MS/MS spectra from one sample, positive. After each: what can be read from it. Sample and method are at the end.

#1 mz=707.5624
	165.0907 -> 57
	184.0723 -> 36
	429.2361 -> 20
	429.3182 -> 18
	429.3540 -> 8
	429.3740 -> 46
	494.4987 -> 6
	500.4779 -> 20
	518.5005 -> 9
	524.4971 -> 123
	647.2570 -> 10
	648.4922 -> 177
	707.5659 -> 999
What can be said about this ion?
Tentatively the lipid SM 33:1;O3 (C38H77N2O7P, [M+H]+). The selected precursor is its M+2 isotope peak. Elutes at 321 s.

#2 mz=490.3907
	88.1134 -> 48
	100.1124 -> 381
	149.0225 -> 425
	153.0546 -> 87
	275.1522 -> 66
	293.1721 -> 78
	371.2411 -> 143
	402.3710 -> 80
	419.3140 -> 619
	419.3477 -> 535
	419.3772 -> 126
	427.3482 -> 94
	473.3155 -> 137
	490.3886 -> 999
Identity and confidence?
Tentative composition C30H52NO4+. Elutes at 303 s.
Peaks: 490.3886 C30H52NO4+ precursor; 419.3772 C27H49NO2+•; 419.3140 C26H43O4+ loss of C4H9N; 402.3710 C27H48NO+ loss of C3H4O3; 275.1522 C16H21NO3+•; 153.0546 C8H9O3+; 149.0225 C8H5O3+; 100.1124 C6H14N+

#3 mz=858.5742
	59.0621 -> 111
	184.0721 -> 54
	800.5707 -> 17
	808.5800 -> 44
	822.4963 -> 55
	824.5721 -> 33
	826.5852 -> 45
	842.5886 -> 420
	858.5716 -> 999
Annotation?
Tentative composition C50H76N5O7+. This ion alone may not settle the call. Elutes at 320 s.

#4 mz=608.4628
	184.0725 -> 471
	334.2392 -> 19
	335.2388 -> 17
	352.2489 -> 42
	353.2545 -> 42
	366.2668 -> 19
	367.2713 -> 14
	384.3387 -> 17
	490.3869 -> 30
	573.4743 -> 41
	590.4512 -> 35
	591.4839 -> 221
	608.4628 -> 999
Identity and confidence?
Likely formula C32H66NO7P ([M+H]+, ion C32H67NO7P+). Likely class: Glycerophospholipids. Elutes at 304 s.
Peaks: 608.4628 C32H67NO7P+ precursor; 590.4512 C32H65NO6P+ loss of H2O; 490.3869 C30H52NO4+ loss of C2H15O3P; 184.0725 C5H15NO4P+

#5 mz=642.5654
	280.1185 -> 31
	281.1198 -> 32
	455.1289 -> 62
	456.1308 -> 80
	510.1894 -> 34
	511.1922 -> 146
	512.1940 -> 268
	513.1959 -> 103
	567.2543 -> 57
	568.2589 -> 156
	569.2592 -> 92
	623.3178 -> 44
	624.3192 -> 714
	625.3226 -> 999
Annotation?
Tentative composition C38H76NO6+. Much of the strong signal is not assigned to this ion. Elutes at 288 s.

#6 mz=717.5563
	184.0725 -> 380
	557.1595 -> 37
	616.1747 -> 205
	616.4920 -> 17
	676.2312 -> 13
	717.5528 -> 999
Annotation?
Tentative composition C39H78N2O7P+. This scan alone may not settle the call. Elutes at 307 s.
Peaks: 717.5528 C39H78N2O7P+ precursor; 184.0725 C5H15NO4P+

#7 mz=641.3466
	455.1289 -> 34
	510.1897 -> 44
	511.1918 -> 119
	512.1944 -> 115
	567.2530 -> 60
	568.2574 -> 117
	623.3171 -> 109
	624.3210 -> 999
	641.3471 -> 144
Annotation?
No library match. Ranked ion formulas (unconfirmed): C28H53N2O14+, score 0.12. Neutral losses: NH3 to 624.3210. Elutes at 288 s.

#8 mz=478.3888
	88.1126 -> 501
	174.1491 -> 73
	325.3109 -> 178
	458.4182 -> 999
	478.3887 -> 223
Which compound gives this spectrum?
Tentative composition C29H52NO4+. This scan alone may not settle the call. Much of the strong signal is not assigned to this ion. Elutes at 313 s.

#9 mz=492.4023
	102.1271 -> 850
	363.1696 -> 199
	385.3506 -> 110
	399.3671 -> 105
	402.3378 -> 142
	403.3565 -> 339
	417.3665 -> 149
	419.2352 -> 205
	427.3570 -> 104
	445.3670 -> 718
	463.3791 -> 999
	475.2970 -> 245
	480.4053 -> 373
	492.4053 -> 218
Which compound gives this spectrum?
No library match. Ranked ion formulas (unconfirmed): C30H54NO4+, score 0.28. By mass alone: 102.1271 C6H16N+. Elutes at 297 s.

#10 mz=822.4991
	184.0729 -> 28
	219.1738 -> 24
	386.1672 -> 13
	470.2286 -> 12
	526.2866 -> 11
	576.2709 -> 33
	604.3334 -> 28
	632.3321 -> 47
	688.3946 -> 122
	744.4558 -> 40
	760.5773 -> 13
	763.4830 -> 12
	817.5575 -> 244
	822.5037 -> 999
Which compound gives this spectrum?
Tentative composition C48H69N3NaO7+. This ion alone may not settle the call. Elutes at 309 s.
Peaks: 822.5037 C48H69N3NaO7+ precursor; 744.4558 C42H63N3NaO7+ loss of C6H6; 604.3334 C33H47N3NaO6+; 526.2866 C27H41N3NaO6+; 219.1738 C15H23O+

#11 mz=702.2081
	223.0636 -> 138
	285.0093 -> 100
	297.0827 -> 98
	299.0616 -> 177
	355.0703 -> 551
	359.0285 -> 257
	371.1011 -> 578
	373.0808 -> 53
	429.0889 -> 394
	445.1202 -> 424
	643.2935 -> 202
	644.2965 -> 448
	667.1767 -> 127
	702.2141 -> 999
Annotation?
Reads as siloxane background ion. Elutes at 292 s.

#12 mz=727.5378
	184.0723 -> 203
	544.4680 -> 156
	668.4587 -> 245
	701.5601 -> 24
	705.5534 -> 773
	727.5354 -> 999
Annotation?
Tentative composition C38H77N2NaO7P+. Elutes at 316 s.

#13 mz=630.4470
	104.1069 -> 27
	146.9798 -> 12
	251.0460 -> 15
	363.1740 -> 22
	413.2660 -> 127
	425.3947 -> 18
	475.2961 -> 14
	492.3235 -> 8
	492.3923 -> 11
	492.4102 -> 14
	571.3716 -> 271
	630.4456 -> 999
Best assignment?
Likely the lipid LPC 24:0 (C32H66NO7P, [M+Na]+). Elutes at 315 s.
Peaks: 630.4456 C32H66NNaO7P+ precursor; 571.3716 C29H57NaO7P+ loss of C3H9N; 413.2660 C19H42O7P+; 104.1069 C5H14NO+

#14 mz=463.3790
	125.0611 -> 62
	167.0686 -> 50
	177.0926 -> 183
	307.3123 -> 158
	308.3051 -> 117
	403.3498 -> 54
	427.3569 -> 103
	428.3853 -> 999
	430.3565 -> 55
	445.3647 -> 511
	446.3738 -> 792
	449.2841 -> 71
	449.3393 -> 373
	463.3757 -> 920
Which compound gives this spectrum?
Tentative composition C29H51O4+. Elutes at 306 s.

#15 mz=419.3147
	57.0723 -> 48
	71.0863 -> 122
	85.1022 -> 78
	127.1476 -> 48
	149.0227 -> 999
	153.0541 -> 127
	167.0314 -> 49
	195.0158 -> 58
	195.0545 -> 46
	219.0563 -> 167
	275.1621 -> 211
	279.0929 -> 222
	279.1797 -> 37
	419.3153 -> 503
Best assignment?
Likely formula C26H42O4 ([M+H]+, ion C26H43O4+). Likely class: Benzene and substituted derivatives. Elutes at 303 s.
Possible structures for C26H42O4 [M+H]+ (probability): 0.26 Diisononyl phthalate, CC(C)CCCCCCOC(=O)c1ccccc1C(=O)OCCCCCCC(C)C; 0.07 Dinonyl phthalate, CCCCCCCCCOC(=O)c1ccccc1C(=O)OCCCCCCCCC; 0.06 Octyl decyl phthalate, CCCCCCCCCCOC(=O)c1ccccc1C(=O)OCCCCCCCC; 0.05 bis(4,5-dimethylheptyl) benzene-1,2-dicarboxylate, CCC(C)C(C)CCCOC(=O)c1ccccc1C(=O)OCCCC(C)C(C)CC; 0.04 bis(4,6-dimethylheptyl) benzene-1,2-dicarboxylate, CC(C)CC(C)CCCOC(=O)c1ccccc1C(=O)OCCCC(C)CC(C)C; 0.52 something else
Peaks: 419.3153 C26H43O4+ precursor; 275.1621 C17H23O3+ loss of C9H20O; 153.0541 C8H9O3+; 149.0227 C8H5O3+; 127.1476 C9H19+; 85.1022 C6H13+; 71.0863 C5H11+

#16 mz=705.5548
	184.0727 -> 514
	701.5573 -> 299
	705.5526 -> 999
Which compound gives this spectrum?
Likely formula C38H77N2O7P ([M+H]+, ion C38H78N2O7P+). Elutes at 316 s.
Peaks: 705.5526 C38H78N2O7P+ precursor; 184.0727 C5H15NO4P+

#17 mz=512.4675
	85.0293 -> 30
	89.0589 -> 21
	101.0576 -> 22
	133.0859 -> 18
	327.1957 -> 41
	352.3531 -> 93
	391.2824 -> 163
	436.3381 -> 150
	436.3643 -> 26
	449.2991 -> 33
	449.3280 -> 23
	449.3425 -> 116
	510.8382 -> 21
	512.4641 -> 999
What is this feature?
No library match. No confident formula. By mass alone: 89.0589 C4H9O2+, 85.0293 C4H5O2+. Elutes at 318 s.

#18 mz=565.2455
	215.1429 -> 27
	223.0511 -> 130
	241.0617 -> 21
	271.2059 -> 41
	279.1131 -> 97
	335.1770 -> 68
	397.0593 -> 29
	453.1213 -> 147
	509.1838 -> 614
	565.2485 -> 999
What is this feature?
Tentative composition C29H43O7P2+. Elutes at 287 s.
Peaks: 565.2485 C29H43O7P2+ precursor; 509.1838 C25H35O7P2+ loss of C4H8; 453.1213 C21H27O7P2+ loss of C8H16; 397.0593 C17H19O7P2+ loss of C12H24; 271.2059 C19H27O+; 215.1429 C15H19O+

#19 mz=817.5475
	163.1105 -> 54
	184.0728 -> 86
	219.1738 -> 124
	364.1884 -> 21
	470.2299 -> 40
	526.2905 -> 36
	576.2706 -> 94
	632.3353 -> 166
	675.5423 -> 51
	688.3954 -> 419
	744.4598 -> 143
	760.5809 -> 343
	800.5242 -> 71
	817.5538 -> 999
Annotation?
Tentative composition C48H73N4O7+. Likely class: Benzene and substituted derivatives. This scan alone may not settle the call. Elutes at 309 s.
Peaks: 817.5538 C48H73N4O7+ precursor; 800.5242 C48H70N3O7+ loss of NH3; 744.4598 C44H62N3O7+ loss of C4H11N; 688.3954 C40H54N3O7+ loss of C8H19N; 632.3353 C36H46N3O7+ loss of C12H27N; 576.2706 C32H38N3O7+; 526.2905 C29H40N3O6+; 219.1738 C15H23O+; 163.1105 C9H13N3+•

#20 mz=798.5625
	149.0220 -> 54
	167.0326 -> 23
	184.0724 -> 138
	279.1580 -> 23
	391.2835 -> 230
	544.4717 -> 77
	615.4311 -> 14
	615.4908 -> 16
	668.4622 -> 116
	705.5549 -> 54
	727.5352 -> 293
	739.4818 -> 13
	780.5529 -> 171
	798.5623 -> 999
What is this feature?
Tentative composition C44H81NO9P+. Elutes at 316 s.
Peaks: 798.5623 C44H81NO9P+ precursor; 780.5529 C44H79NO8P+ loss of H2O; 705.5549 C43H78O5P+ loss of CH3NO4; 668.4622 C37H67NO7P+ loss of C7H14O2; 615.4908 C39H68O3P+ loss of C5H13NO6; 544.4717 C35H62NO3+; 391.2835 C24H39O4+; 279.1580 C16H23O4+; 184.0724 C5H15NO4P+

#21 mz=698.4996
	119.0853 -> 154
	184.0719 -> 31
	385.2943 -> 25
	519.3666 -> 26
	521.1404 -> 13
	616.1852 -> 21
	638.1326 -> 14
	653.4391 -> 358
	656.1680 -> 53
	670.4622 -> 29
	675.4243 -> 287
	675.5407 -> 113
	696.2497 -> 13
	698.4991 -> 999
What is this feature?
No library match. No confident formula. Neutral losses: C2H7N to 653.4391. By mass alone: 119.0853 C9H11+. Elutes at 329 s.

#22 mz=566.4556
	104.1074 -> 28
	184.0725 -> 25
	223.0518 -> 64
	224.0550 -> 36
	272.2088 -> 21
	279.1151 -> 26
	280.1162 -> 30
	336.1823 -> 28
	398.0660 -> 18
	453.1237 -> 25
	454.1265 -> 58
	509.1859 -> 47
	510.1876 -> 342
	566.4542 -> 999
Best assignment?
Tentative composition C30H65NO6P+. Elutes at 285 s.

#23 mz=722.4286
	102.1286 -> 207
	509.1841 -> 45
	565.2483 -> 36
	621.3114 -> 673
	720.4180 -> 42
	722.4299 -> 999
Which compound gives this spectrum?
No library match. Ranked ion formulas (unconfirmed): C35H64NO14+, score 0.09. By mass alone: 102.1286 C6H16N+. Elutes at 286 s.

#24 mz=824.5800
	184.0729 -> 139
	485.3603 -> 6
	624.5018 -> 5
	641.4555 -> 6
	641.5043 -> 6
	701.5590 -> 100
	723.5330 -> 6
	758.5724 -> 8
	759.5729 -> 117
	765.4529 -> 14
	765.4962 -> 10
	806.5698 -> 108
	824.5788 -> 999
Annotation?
Tentative composition C46H83NO9P+. Elutes at 321 s.
Peaks: 824.5788 C46H83NO9P+ precursor; 806.5698 C46H81NO8P+ loss of H2O; 758.5724 C42H81NO8P+ loss of C4H2O; 723.5330 C42H76O7P+ loss of C4H7NO2; 641.5043 C41H70O3P+ loss of C5H13NO6; 641.4555 C36H66O7P+ loss of C10H17NO2; 184.0729 C5H15NO4P+

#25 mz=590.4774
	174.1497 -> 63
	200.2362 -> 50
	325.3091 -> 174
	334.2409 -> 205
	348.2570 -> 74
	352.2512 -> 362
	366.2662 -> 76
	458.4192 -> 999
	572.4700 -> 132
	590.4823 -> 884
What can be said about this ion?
[M+H]+ of C33H67NO5S; a weak lead is 3-hydroxy-2-(pentadecanoylamino)octadecane-1-sulfonic acid, CCCCCCCCCCCCCCCC(O)C(CS(=O)(=O)O)NC(=O)CCCCCCCCCCCCCC or something close to it. This scan alone may not settle the call. Elutes at 302 s.
Possible structures for C33H67NO5S [M+H]+ (probability): 0.13 2-(hexadecanoylamino)-3-hydroxyheptadecane-1-sulfonic acid, CCCCCCCCCCCCCCCC(=O)NC(CS(=O)(=O)O)C(O)CCCCCCCCCCCCCC; 0.04 3-hydroxy-2-(pentadecanoylamino)octadecane-1-sulfonic acid, CCCCCCCCCCCCCCCC(O)C(CS(=O)(=O)O)NC(=O)CCCCCCCCCCCCCC; 0.83 something else
Peaks: 590.4823 C33H68NO5S+ precursor; 572.4700 C33H66NO4S+ loss of H2O; 458.4192 C27H56NO4+ loss of C6H12OS; 366.2662 C18H40NO4S+; 352.2512 C17H38NO4S+; 348.2570 C18H38NO3S+; 334.2409 C17H36NO3S+; 325.3091 C21H41O2+; 200.2362 C13H30N+; 174.1497 C9H20NO2+

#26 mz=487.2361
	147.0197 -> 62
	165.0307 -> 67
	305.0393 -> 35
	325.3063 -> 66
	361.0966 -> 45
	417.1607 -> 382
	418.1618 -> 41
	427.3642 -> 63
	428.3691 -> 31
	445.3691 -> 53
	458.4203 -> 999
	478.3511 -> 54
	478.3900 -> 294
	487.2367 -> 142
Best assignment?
Tentative composition C24H41O6P2+. This scan alone may not settle the call. Much of the strong signal is not assigned to this ion. Elutes at 313 s.

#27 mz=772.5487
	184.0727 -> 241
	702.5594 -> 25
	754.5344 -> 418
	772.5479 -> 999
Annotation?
Tentatively the lipid PC 34:3;O (C42H78NO9P, [M+H]+). This scan alone may not settle the call. Elutes at 324 s.
Peaks: 772.5479 C42H79NO9P+ precursor; 754.5344 C42H77NO8P+ loss of H2O; 184.0727 C5H15NO4P+

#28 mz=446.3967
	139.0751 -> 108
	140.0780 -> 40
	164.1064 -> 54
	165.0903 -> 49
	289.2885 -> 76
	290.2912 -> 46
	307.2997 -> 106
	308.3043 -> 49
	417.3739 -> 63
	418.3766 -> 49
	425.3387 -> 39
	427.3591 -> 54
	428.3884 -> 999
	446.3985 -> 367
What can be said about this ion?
Tentative composition C29H52NO2+. This scan alone may not settle the call. Elutes at 305 s.
Peaks: 446.3985 C29H52NO2+ precursor; 428.3884 C29H50NO+ loss of H2O; 417.3739 C28H49O2+ loss of CH3N; 307.2997 C21H39O+ loss of C8H13NO; 289.2885 C21H37+ loss of C8H15NO2; 165.0903 C10H13O2+; 164.1064 C10H14NO+; 139.0751 C8H11O2+

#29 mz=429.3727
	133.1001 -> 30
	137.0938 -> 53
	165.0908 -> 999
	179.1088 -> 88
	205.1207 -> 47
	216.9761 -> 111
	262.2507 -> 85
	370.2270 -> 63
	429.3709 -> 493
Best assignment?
Tentative composition C29H49O2+. Elutes at 320 s.
Peaks: 429.3709 C29H49O2+ precursor; 165.0908 C10H13O2+

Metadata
Sample origin: Mus musculus
Preparation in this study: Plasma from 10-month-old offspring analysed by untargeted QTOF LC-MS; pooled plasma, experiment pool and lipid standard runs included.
Treatment: maternal control diet, no BPA
Time: 10 months
Material: plasma
Title: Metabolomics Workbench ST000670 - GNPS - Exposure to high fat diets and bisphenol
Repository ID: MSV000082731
